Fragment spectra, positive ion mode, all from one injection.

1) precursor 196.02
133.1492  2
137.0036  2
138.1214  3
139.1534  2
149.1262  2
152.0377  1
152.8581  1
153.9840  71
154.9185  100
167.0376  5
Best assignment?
Reads as inorganic or metal-containing ion. It comes off at 18.5 min.

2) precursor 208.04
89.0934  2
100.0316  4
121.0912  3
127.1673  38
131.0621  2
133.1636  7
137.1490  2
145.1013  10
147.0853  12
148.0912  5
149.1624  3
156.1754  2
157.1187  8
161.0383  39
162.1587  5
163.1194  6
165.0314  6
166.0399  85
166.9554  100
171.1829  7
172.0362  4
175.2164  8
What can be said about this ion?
Reads as inorganic or metal-containing ion. This scan alone may not settle the call. It comes off at 18.5 min.

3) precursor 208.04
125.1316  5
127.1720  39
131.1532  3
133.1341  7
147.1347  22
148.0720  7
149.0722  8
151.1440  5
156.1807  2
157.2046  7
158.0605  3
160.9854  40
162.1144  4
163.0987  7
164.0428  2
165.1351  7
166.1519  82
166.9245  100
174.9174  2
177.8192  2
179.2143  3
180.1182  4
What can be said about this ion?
Reads as inorganic or metal-containing ion. This scan alone may not settle the call. It comes off at 18.6 min.

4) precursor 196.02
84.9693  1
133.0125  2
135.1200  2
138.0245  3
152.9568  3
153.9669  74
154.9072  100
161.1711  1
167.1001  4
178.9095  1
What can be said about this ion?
Reads as inorganic or metal-containing ion. It comes off at 18.6 min.

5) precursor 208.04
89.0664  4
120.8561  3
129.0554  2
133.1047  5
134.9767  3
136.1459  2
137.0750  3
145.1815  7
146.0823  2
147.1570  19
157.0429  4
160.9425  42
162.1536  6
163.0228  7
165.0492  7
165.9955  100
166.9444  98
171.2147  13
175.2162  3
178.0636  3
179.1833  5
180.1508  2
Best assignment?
Reads as inorganic or metal-containing ion. This scan alone may not settle the call. It comes off at 18.6 min.

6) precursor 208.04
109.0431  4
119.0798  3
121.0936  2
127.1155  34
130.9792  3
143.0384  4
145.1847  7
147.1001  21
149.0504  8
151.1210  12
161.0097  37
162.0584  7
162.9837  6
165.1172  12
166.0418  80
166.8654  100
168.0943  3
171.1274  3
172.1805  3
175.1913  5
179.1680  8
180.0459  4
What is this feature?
Reads as inorganic or metal-containing ion. This scan alone may not settle the call. It comes off at 18.6 min.

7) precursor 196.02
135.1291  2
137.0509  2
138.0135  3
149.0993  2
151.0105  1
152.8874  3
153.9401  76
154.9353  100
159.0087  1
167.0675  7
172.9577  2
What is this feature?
Reads as inorganic or metal-containing ion. This scan alone may not settle the call. It comes off at 18.6 min.

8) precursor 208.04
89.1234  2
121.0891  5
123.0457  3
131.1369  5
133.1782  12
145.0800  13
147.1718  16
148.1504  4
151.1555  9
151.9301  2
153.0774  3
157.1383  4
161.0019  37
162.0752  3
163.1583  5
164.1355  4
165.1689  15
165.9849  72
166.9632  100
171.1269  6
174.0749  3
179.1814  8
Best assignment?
Reads as inorganic or metal-containing ion. This scan alone may not settle the call. It comes off at 18.6 min.

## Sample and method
Organism or sample type: Thalassiosira pseudonana
Instrument: Thermo Scientific LTQ FT Ultra
Study design: The study characterizes dissolved organic matter produced by the diatom Thalassiosira pseudonana using untargeted metabolomics. It profiles both intracellular (endo) and extracellular (exo) metabolites.
Sample: method: reverse phase LC, LTQ FT Ultra, ESI positive; extract: 90:10 water:acetonitrile
Dataset: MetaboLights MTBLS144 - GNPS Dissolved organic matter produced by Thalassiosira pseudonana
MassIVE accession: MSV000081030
